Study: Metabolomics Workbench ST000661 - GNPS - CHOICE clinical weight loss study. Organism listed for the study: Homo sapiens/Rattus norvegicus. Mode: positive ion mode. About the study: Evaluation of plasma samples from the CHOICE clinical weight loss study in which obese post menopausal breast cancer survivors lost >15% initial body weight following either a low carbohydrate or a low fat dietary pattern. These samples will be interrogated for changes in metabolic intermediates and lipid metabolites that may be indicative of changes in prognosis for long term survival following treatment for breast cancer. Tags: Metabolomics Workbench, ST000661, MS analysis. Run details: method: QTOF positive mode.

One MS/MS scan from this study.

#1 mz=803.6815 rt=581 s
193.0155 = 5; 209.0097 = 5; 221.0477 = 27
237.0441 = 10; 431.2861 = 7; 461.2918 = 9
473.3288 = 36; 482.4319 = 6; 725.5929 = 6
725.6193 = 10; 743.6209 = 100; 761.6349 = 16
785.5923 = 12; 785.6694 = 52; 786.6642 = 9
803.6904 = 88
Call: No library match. No formula scored well. Mass differences fit H2O to 785.6694, C3H6 to 761.6349.
